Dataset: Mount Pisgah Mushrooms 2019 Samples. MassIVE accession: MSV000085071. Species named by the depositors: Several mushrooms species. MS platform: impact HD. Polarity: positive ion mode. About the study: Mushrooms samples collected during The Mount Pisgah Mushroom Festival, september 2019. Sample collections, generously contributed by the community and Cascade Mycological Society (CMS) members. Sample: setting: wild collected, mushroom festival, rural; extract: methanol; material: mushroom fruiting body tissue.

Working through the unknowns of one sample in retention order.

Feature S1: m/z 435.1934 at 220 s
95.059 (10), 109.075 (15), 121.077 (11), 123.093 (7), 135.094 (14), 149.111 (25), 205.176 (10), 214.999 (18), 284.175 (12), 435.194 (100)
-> By mass alone: 109.075 C6H9N2+. No confident formula. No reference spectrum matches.

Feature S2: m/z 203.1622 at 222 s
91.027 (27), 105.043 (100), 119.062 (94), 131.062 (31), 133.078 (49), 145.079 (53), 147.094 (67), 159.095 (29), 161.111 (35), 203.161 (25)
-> No confident formula. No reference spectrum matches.

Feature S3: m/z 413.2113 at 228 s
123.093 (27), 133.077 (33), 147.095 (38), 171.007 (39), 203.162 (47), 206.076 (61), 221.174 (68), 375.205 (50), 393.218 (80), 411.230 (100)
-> No confident formula. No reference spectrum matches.

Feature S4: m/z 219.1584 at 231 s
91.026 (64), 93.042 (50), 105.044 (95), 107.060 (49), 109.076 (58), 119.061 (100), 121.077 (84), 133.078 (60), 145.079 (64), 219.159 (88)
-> By mass alone: 109.076 C6H9N2+, 107.060 C6H7N2+. No confident formula. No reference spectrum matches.

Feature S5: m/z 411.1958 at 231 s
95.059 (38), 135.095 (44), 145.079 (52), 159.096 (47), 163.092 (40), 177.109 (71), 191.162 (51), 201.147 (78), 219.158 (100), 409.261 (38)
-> No confident formula. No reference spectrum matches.

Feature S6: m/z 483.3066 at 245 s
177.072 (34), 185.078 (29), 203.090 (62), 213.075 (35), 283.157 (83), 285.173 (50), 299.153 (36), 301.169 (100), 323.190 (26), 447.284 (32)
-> Precursor loses 2 H2O to 447.284. No confident formula. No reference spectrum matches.

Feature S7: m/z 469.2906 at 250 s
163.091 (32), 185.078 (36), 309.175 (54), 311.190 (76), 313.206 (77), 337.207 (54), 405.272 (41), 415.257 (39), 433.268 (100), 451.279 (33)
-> Precursor loses H2O to 451.279, 2 H2O to 433.268, 3 H2O to 415.257, CH2O2 + H2O to 405.272. No confident formula. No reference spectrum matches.

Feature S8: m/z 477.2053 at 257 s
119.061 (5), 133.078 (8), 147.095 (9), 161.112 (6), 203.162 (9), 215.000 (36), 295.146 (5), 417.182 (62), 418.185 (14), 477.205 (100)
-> Precursor loses C2H4O2 to 417.182. No confident formula. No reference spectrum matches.

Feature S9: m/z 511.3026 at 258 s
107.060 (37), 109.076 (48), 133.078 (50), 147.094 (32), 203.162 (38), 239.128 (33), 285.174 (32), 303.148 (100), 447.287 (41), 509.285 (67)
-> Precursor loses CH2O2 + H2O to 447.287. By mass alone: 109.076 C6H9N2+, 107.060 C6H7N2+. No confident formula. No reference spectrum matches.

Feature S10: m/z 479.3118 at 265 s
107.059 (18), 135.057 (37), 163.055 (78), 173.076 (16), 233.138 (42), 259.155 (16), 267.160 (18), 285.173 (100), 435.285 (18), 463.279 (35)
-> By mass alone: 163.055 C13H7+. No confident formula. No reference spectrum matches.

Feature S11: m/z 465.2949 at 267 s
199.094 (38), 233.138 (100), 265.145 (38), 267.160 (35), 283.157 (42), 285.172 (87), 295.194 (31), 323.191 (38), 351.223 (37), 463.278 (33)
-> No confident formula. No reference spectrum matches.

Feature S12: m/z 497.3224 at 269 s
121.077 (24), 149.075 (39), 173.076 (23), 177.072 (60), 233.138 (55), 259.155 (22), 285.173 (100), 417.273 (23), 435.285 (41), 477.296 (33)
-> No confident formula. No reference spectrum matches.

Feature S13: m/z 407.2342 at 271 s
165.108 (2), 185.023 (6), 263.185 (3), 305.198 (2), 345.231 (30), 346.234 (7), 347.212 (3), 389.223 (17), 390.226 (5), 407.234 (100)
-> Precursor loses H2O to 389.223, C2H4O2 to 347.212. No confident formula. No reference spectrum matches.

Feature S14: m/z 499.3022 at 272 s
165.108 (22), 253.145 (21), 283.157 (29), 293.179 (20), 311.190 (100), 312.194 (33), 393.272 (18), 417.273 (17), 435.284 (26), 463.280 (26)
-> Precursor loses 2 H2O to 463.280, CH2O2 + H2O to 435.284. No confident formula. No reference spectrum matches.

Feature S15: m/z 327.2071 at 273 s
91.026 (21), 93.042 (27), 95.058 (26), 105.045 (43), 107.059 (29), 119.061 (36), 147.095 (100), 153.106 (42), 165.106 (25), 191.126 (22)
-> By mass alone: 105.045 C6H5N2+. No confident formula. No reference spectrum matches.

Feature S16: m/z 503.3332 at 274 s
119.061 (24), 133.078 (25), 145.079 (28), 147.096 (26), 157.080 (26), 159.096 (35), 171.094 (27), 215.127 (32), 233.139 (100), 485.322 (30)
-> Precursor loses H2O to 485.322. No confident formula. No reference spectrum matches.

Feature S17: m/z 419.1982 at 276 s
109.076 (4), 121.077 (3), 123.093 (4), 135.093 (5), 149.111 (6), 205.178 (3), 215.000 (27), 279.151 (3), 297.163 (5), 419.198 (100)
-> By mass alone: 123.093 C7H11N2+, 109.076 C6H9N2+. No confident formula. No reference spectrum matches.

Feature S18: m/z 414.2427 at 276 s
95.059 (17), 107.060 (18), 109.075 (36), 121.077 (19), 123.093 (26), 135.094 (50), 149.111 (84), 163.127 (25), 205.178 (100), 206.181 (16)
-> By mass alone: 109.075 C6H9N2+, 107.060 C6H7N2+. No confident formula. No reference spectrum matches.

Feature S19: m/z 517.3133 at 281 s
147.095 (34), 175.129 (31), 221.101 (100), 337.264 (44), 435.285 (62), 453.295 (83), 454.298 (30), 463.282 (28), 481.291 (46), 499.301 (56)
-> Precursor loses H2O to 499.301, 2 H2O to 481.291, 3 H2O to 463.282, CH2O2 + H2O to 453.295. No confident formula. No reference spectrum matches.

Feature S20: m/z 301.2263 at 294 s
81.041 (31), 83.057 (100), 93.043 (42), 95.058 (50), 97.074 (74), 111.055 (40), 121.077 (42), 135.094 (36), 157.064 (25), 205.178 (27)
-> By mass alone: 111.055 C5H7N2O+. No confident formula. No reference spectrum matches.

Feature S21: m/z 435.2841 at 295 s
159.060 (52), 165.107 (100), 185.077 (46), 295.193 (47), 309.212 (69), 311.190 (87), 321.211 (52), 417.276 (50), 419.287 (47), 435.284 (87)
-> No confident formula. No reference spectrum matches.

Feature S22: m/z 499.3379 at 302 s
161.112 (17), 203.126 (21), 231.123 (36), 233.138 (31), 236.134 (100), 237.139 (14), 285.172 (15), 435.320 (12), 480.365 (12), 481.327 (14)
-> Precursor loses H2O to 481.327, CH2O2 + H2O to 435.320. No confident formula. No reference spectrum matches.

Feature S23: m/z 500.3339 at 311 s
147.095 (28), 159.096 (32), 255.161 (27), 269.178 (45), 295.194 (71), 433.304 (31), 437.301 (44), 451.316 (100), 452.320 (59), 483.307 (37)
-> Precursor loses NH3 to 483.307. No confident formula. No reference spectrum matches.

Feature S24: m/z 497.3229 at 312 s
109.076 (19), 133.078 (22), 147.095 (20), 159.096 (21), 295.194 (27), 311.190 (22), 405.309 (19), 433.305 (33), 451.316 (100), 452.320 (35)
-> Precursor loses CH2O2 to 451.316, CH2O2 + H2O to 433.305. By mass alone: 109.076 C6H9N2+. No confident formula. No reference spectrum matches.

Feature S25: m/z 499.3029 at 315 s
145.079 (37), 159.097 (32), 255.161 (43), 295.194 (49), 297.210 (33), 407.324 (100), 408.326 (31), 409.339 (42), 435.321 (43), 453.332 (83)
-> No confident formula. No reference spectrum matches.

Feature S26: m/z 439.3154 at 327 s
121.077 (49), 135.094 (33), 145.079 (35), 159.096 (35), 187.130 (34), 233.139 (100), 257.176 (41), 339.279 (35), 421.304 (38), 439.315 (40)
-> Precursor loses H2O to 421.304. No confident formula. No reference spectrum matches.

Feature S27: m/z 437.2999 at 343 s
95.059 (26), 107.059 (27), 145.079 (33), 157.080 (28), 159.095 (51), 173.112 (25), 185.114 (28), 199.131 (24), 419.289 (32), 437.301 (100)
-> Precursor loses H2O to 419.289. No confident formula. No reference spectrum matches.

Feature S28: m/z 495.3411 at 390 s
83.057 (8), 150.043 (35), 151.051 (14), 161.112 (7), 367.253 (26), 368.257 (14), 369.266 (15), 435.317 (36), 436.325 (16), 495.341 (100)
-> Precursor loses C2H4O2 to 435.317. No confident formula. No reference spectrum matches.

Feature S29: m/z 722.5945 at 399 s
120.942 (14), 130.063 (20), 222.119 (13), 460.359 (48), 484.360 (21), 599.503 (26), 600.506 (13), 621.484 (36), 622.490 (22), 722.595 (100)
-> No confident formula. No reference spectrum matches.

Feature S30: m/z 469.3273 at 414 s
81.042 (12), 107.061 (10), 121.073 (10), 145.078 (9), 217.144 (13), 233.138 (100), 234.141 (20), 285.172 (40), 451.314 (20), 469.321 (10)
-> Precursor loses H2O to 451.314. By mass alone: 107.061 C6H7N2+. No confident formula. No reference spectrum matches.

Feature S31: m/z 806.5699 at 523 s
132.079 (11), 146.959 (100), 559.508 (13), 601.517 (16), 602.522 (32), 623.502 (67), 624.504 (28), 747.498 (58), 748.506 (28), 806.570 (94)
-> Ion formula probably C46H81NO8P+. (p = 0.67).
Fragment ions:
  559.508 C37H67O3+
  601.517 C39H69O4+
  747.498 C43H72O8P+ (C3H9N lost)
  748.506 C43H73O8P+•
  806.570 C46H81NO8P+ (precursor)
